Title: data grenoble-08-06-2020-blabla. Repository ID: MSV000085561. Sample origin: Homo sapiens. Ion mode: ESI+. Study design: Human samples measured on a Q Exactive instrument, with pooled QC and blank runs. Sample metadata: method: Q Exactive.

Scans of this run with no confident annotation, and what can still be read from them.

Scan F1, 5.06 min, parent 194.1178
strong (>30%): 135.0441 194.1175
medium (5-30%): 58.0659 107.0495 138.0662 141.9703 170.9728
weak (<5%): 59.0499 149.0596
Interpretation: Tentatively (4-carboxyphenyl)methyl-trimethylazanium, C[N+](C)(C)Cc1ccc(C(=O)O)cc1 (C11H16NO2, [M]+).
Peak formulas, by exact mass: 58.0659: C3H8N+ loss of C8H8O2 | 59.0499: C3H7O+ loss of C8H9NO | 107.0495: C7H7O+ loss of C4H9NO | 135.0441: C8H7O2+ loss of C3H9N | 194.1175: C11H16NO2+ (precursor)
Ranked candidates for C11H16NO2 [M]+: (4-carboxyphenyl)methyl-trimethylazanium, C[N+](C)(C)Cc1ccc(C(=O)O)cc1 (55%) | (3-carboxyphenyl)methyl-trimethylazanium, C[N+](C)(C)Cc1cccc(C(=O)O)c1 (6%) | none of these (39%)

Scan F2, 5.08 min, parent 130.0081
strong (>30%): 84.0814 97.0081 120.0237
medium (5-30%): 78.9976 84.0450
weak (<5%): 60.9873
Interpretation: Reads as aluminium adduct ion (AlC3H5NO3+).

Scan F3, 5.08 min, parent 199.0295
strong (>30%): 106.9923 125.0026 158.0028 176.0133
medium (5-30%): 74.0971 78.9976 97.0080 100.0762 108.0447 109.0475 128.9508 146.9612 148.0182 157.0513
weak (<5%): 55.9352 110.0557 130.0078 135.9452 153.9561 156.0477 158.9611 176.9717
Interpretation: Small ions: 108.0447 C6H6NO+. No formula scored well. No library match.

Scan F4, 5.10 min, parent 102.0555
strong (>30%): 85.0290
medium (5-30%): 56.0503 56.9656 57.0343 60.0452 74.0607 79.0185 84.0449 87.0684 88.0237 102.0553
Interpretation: Likely formula C4H7NO2 ([M+H]+, ion C4H8NO2+).
Peak formulas, by exact mass: 56.0503: C3H6N+ loss of CH2O2 | 57.0343: C3H5O+ loss of CH3NO | 60.0452: C2H6NO+ loss of C2H2O | 74.0607: C3H8NO+ loss of CO | 84.0449: C4H6NO+ loss of H2O | 85.0290: C4H5O2+ loss of NH3 | 102.0553: C4H8NO2+ (precursor)
Ranked candidates for C4H7NO2 [M+H]+: Acetoacetamide, CC(=O)CC(N)=O (27%) | none of these (73%)

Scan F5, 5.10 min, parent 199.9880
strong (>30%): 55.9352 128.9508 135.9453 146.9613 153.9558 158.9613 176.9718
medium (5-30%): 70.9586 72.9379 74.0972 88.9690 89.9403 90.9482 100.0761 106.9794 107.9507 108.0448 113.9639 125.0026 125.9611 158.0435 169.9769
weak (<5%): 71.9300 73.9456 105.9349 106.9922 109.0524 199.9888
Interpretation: Reads as inorganic or metal-containing ion.

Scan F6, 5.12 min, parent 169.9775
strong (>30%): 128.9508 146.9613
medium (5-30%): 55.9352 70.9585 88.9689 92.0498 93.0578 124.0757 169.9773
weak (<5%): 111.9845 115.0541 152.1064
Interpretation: Reads as inorganic or metal-containing ion.

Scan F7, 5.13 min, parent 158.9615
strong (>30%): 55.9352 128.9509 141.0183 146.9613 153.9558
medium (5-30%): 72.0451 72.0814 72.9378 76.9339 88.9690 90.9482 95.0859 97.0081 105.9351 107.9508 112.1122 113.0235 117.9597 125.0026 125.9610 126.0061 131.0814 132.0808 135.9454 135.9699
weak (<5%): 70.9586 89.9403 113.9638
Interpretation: Reads as iron adduct ion (FeC3H5NO3+).

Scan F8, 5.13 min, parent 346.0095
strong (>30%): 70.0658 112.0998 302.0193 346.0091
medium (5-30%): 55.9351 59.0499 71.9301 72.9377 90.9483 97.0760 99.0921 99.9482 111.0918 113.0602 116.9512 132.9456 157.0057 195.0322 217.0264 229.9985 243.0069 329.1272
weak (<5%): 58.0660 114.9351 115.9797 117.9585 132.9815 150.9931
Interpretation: Reads as iron adduct ion (FeC10H14N2O8+).

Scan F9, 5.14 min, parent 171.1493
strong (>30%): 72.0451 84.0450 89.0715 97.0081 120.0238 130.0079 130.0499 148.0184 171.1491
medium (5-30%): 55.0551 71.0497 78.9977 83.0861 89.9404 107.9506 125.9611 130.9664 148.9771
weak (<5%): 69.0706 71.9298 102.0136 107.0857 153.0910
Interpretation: Best ion formula, uncertain: C9H19N2O+. This scan alone may not settle the call. Some main peaks are unassigned, so the spectrum may be mixed.

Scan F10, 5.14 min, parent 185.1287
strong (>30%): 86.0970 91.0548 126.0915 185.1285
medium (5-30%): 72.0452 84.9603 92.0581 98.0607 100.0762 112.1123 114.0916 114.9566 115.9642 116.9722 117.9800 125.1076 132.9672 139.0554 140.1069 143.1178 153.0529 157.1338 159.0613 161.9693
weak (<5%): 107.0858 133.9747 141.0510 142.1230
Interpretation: Best ion formula, uncertain: C9H17N2O2+.
Peak formulas, by exact mass: 72.0452: C3H6NO+ loss of C6H11NO | 86.0970: C5H12N+ loss of C4H5NO2 | 91.0548: C7H7+ loss of C2H10N2O2 | 98.0607: C5H8NO+ loss of C4H9NO | 100.0762: C5H10NO+ loss of C4H7NO | 112.1123: C7H14N+ loss of C2H3NO2 | 114.0916: C6H12NO+ loss of C3H5NO | 125.1076: C7H13N2+ loss of C2H4O2 | 126.0915: C7H12NO+ loss of C2H5NO | 140.1069: C8H14NO+ loss of CH3NO | 143.1178: C7H15N2O+ loss of C2H2O | 157.1338: C8H17N2O+ loss of CO | 185.1285: C9H17N2O2+ (precursor)

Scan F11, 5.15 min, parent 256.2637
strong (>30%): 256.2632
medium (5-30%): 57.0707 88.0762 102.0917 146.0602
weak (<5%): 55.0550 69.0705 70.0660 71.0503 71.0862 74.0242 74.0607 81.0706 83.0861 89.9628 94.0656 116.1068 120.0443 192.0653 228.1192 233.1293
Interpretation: Tentatively Palmitamide, CCCCCCCCCCCCCCCC(N)=O or a related isomer (C16H33NO, [M+H]+). Class: Fatty Acyls.
Peak formulas, by exact mass: 55.0550: C4H7+ | 57.0707: C4H9+ loss of C12H25NO | 69.0705: C5H9+ loss of C11H25NO | 70.0660: C4H8N+ loss of C12H26O | 71.0503: C4H7O+ loss of C12H27N | 71.0862: C5H11+ loss of C11H23NO | 74.0607: C3H8NO+ loss of C13H26 | 81.0706: C6H9+ loss of C10H25NO | 83.0861: C6H11+ loss of C10H23NO | 88.0762: C4H10NO+ loss of C12H24 | 102.0917: C5H12NO+ loss of C11H22 | 116.1068: C6H14NO+ loss of C10H20 | 256.2632: C16H34NO+ (precursor)
Ranked candidates for C16H33NO [M+H]+: Palmitamide, CCCCCCCCCCCCCCCC(N)=O (70%) | none of these (30%)

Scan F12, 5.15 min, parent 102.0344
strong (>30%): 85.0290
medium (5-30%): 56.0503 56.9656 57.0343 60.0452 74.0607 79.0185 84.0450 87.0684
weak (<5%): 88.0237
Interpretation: No formula scored well. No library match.

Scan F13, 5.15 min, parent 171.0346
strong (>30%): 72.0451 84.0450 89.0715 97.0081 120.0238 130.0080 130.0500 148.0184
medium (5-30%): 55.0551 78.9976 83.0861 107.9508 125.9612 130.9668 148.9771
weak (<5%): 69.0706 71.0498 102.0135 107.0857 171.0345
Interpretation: Small ions: 84.0450 C4H6NO+. Possible markers: 84.0450 (glutamate or glutamine fragment). No formula scored well. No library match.

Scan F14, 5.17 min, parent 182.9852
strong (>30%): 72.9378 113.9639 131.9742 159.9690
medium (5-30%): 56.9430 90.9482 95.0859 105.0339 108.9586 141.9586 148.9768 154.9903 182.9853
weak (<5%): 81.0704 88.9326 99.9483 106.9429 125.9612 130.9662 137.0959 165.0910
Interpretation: Reads as inorganic or metal-containing ion. This scan alone may not settle the call.

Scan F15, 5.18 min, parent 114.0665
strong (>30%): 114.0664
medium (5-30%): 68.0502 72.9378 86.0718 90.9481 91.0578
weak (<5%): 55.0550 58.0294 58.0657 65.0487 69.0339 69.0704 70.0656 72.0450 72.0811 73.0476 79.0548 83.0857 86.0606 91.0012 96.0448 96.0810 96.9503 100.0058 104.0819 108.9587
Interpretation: Composition C4H8N3O+; not identified further. This scan alone may not settle the call.

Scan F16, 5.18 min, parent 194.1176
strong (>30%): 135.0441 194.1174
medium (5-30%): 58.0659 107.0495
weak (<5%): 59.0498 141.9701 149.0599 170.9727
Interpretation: Tentatively (4-carboxyphenyl)methyl-trimethylazanium, C[N+](C)(C)Cc1ccc(C(=O)O)cc1 (C11H16NO2, [M]+).
Peak formulas, by exact mass: 58.0659: C3H8N+ loss of C8H8O2 | 107.0495: C7H7O+ loss of C4H9NO | 135.0441: C8H7O2+ loss of C3H9N | 194.1174: C11H16NO2+ (precursor)
Ranked candidates for C11H16NO2 [M]+: (4-carboxyphenyl)methyl-trimethylazanium, C[N+](C)(C)Cc1ccc(C(=O)O)cc1 (56%) | (3-carboxyphenyl)methyl-trimethylazanium, C[N+](C)(C)Cc1cccc(C(=O)O)c1 (6%) | none of these (38%)

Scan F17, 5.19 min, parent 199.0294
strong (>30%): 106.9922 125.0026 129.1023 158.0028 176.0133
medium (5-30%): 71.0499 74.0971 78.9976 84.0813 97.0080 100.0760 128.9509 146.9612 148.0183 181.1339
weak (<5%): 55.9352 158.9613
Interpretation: Small ions: 71.0499 C4H7O+. No formula scored well. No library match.

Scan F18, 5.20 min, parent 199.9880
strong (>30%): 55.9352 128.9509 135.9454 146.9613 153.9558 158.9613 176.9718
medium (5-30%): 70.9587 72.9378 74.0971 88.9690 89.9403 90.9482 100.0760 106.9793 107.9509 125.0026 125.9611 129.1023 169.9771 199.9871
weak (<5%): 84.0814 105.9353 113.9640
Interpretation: Reads as inorganic or metal-containing ion.

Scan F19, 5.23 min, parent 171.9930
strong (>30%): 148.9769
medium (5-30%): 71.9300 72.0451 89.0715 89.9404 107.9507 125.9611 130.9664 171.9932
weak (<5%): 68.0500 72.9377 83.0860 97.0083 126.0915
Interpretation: Reads as inorganic or metal-containing ion.
